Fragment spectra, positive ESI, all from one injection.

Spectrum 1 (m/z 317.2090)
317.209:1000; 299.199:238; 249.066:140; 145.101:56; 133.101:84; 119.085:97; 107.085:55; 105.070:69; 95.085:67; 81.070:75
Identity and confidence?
Mass differences fit H2O to 299.199. Ion C18H30NaO3+, likely [M+Na]+ of C18H30O3; structure open. Another ion of the same compound would help confirm this. It comes off at 6.0 min.

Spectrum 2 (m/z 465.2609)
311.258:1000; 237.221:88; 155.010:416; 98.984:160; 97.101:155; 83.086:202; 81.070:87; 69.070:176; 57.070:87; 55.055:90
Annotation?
Tentatively the lipid LPG 16:1 (C22H43O9P, [M+H-H2O]+). It comes off at 6.0 min.

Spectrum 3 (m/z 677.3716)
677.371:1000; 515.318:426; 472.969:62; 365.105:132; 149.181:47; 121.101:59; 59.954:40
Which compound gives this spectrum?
Mass differences fit C6H10O5 to 515.318. Tentative composition C31H58NaO14+. It comes off at 6.1 min.

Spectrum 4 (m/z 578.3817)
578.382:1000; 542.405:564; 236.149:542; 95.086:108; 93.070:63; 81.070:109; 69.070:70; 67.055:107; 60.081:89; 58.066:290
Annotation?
Mass differences fit HCl to 542.405. Fragments with one fitting formula: 95.086 C7H11+, 81.070 C6H9+, 67.055 C5H7+, 60.081 C3H10N+, 58.066 C3H8N+. No formula scored well. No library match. It comes off at 6.1 min.

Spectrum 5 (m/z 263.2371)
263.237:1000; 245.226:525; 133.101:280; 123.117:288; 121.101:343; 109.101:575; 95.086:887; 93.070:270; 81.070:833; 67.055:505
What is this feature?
Mass differences fit H2O to 245.226. Assigned ions: 245.226 C18H29+, 109.101 C8H13+, 95.086 C7H11+, 93.070 C7H9+, 81.070 C6H9+, 67.055 C5H7+. Composition C18H31O+; not identified further. Likely class: Fatty Acyls. It comes off at 6.2 min.

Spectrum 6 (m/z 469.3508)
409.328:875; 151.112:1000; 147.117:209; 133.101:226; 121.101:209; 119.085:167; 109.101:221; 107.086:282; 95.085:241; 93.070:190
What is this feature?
Fragments with one fitting formula: 151.112 C10H15O+, 109.101 C8H13+, 107.086 C8H11+, 95.085 C7H11+, 93.070 C7H9+. No formula scored well. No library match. It comes off at 6.2 min.

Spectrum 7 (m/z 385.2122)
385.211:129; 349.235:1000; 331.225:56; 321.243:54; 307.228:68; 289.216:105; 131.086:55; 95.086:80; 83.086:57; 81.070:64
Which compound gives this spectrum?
Mass differences fit HCl to 349.235. Fragments with one fitting formula: 95.086 C7H11+, 83.086 C6H11+, 81.070 C6H9+. No formula scored well. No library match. It comes off at 6.2 min.

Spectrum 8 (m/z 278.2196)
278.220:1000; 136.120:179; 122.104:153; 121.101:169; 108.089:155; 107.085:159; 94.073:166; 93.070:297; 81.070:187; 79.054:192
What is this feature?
Composition C18H29O2+; not identified further. The selected precursor is its M+1 isotope peak. It comes off at 6.3 min.

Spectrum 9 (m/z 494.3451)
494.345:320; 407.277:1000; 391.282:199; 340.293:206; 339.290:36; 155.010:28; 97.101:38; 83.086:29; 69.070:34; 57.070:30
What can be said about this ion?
Tentative composition C26H49NNaO6+. A better scan would help confirm this. It comes off at 6.3 min.

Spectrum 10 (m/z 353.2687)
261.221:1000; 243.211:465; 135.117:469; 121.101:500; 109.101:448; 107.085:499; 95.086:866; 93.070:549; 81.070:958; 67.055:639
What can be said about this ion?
Tentatively the lipid MG 18:3 (C21H36O4, [M+H]+). It comes off at 6.3 min.

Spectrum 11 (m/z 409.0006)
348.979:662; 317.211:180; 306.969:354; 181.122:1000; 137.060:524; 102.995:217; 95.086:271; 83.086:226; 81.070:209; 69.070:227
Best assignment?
Mass differences fit C2H4O2 to 348.979. Fragments with one fitting formula: 137.060 C8H9O2+, 95.086 C7H11+, 83.086 C6H11+, 81.070 C6H9+, 69.070 C5H9+. No formula scored well. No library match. It comes off at 6.3 min.

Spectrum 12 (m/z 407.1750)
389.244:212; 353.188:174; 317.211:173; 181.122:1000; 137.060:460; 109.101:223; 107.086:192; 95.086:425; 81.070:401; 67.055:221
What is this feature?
Fragments with one fitting formula: 137.060 C8H9O2+, 109.101 C8H13+, 95.086 C7H11+, 81.070 C6H9+, 67.055 C5H7+. Tentative formulas, best first: C19H27N4O4S+ (score 0.11, explains 79%). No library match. It comes off at 6.3 min.

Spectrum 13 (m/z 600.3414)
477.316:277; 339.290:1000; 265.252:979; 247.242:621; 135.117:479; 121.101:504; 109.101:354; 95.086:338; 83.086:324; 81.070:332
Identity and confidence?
Composition C27H54NO11S+; not identified further. It comes off at 6.3 min.

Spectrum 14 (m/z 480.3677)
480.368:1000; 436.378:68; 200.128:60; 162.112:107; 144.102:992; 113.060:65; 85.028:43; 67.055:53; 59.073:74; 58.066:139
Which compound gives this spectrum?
Tentative composition C28H50NO5+. It comes off at 6.4 min.

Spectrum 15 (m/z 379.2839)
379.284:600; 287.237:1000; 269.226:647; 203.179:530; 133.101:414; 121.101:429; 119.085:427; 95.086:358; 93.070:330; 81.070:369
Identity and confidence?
Ion C23H39O4+, likely [M+H]+ of C23H38O4; structure open. Likely class: Glycerolipids. It comes off at 6.4 min.

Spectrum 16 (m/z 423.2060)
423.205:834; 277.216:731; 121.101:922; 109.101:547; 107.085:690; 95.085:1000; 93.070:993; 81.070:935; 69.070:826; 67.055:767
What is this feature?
Fragments with one fitting formula: 95.085 C7H11+, 93.070 C7H9+, 81.070 C6H9+, 69.070 C5H9+, 67.055 C5H7+. Tentative formulas, best first: C20H31N4O4S+ (score 0.36, explains 100%). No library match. It comes off at 6.4 min.

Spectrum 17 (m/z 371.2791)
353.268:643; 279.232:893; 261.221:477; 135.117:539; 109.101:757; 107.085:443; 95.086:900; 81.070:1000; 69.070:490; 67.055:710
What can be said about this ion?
Mass differences fit H2O to 353.268. Ion C21H39O5+, likely [M+H]+ of C21H38O5; structure open. It comes off at 6.4 min.

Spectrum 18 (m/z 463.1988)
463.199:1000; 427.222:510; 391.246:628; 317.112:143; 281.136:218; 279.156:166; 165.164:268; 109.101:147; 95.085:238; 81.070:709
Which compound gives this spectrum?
Mass differences fit HCl to 427.222. Fragments with one fitting formula: 165.164 C12H21+, 109.101 C8H13+, 95.085 C7H11+, 81.070 C6H9+. No formula scored well. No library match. It comes off at 6.4 min.

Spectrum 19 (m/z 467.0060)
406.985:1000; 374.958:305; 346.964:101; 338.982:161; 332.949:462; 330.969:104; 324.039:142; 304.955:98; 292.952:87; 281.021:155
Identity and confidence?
Mass differences fit C2H4O2 to 406.985. Tentative formulas, best first: C10H13N4NaO14P+ (score 0.36, explains 96%). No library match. It comes off at 6.4 min.

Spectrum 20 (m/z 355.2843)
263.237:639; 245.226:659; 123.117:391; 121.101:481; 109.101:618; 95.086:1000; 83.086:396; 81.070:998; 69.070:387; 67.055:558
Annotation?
Ion C21H39O4+, likely [M+H]+ of C21H38O4; structure open. It comes off at 6.4 min.

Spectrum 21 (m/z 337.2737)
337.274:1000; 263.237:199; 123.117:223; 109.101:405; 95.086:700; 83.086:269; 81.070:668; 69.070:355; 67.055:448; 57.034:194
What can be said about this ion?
Main product ions: 95.086 C7H11+, 81.070 C6H9+, 67.055 C5H7+. Likely the lipid MG 18:2 (C21H38O4, [M+H-H2O]+). It comes off at 6.5 min.

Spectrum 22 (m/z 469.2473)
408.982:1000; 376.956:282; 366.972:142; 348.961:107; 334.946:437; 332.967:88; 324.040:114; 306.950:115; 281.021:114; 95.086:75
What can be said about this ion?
Fragments with one fitting formula: 95.086 C7H11+. No formula scored well. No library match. It comes off at 6.5 min.

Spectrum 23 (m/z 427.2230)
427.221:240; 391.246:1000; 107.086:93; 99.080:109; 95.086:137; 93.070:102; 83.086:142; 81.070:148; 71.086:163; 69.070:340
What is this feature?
Mass differences fit HCl to 391.246. Fragments with one fitting formula: 95.086 C7H11+, 83.086 C6H11+, 81.070 C6H9+, 71.086 C5H11+, 69.070 C5H9+. No formula scored well. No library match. It comes off at 6.5 min.

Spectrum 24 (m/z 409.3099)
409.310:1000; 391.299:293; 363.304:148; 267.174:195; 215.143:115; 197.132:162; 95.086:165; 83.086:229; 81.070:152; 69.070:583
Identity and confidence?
Mass differences fit H2O to 391.299, CH2O2 to 363.304. Composition C28H41O2+; not identified further. A better scan would help confirm this. It comes off at 6.5 min.

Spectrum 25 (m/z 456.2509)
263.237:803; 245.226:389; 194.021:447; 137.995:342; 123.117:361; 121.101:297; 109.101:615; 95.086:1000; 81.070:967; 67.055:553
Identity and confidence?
Tentative formulas, best first: C23H39NO6P+ (score 0.54, explains 100%). Assuming C23H39NO6P+: peaks explained: 263.237 C18H31O+, 109.101 C8H13+, 95.086 C7H11+, 81.070 C6H9+. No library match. It comes off at 6.5 min.

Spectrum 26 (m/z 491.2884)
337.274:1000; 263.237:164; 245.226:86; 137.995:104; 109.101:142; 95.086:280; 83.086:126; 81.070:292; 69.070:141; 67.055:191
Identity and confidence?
Fragments with one fitting formula: 109.101 C8H13+, 95.086 C7H11+, 81.070 C6H9+, 69.070 C5H9+, 67.055 C5H7+. Tentative formulas, best first: C23H44N2O7P+ (score 0.20, explains 93%). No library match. It comes off at 6.5 min.

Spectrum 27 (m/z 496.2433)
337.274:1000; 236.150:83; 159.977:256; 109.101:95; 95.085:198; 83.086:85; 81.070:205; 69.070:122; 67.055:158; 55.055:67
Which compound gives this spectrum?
Tentative formulas, best first: C23H40NNaO7P+ (score 0.55, explains 92%). If right, neutral C23H40NO7P, [M+Na]+. Assuming C23H40NNaO7P+: fragments: 337.274 C21H37O3+, 159.977 C2H4NNaO4P+, 95.085 C7H11+, 81.070 C6H9+. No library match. It comes off at 6.5 min.

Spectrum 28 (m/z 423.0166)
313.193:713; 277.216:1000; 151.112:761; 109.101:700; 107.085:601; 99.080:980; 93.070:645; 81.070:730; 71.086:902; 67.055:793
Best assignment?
Fragments with one fitting formula: 151.112 C10H15O+, 99.080 C6H11O+, 81.070 C6H9+, 71.086 C5H11+, 67.055 C5H7+. No formula scored well. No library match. It comes off at 6.6 min.

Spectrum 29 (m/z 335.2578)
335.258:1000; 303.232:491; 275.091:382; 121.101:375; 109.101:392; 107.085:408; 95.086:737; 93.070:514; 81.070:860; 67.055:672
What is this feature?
Mass differences fit CH4O to 303.232. Tentatively the lipid MG 18:3 (C21H36O4, [M+H-H2O]+). It comes off at 6.6 min.

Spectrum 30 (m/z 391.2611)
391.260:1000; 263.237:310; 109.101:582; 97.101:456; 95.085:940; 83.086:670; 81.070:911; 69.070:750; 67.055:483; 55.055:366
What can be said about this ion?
Tentative composition C22H40KO3+. Another ion of the same compound would help confirm this. It comes off at 6.6 min.

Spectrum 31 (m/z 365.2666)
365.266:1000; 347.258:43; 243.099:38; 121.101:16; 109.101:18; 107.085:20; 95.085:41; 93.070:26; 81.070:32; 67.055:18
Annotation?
Tentative composition C20H38NaO4+. Likely class: Glycerolipids. Another ion of the same compound would help confirm this. It comes off at 6.6 min.

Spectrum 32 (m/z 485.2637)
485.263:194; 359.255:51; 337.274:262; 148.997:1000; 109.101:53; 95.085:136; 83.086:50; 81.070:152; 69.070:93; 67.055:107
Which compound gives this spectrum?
[M+Na]+ of C23H43O7P; a weak lead is CCCCCC=CCC=CCCCCCCCC(=O)OCC(O)COP(=O)(O)OCC or something close to it. Likely class: Glycerophospholipids. It comes off at 6.6 min.
Candidates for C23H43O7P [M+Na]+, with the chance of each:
  0.38 CCCCCC=CCC=CCCCCCCCC(=O)OCC(O)COP(=O)(O)OCC
  0.08 CCCCCC=CCC=CCCCCCCCC(=O)OCC(O)COP(=O)(OC)OC (in silico)
  0.54 other

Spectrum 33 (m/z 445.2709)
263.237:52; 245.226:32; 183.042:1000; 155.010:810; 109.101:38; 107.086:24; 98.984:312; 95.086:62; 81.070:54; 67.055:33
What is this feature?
Tentative composition C28H38NaO3+. Another ion of the same compound would help confirm this. It comes off at 6.6 min.

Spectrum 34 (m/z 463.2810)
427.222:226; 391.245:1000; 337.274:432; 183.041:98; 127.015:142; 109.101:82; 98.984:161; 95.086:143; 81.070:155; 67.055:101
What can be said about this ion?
Fragments with one fitting formula: 109.101 C8H13+, 95.086 C7H11+, 81.070 C6H9+, 67.055 C5H7+. No formula scored well. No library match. It comes off at 6.6 min.

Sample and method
Source given for the study: environmental samples
MS platform: Q Exactive
Preparation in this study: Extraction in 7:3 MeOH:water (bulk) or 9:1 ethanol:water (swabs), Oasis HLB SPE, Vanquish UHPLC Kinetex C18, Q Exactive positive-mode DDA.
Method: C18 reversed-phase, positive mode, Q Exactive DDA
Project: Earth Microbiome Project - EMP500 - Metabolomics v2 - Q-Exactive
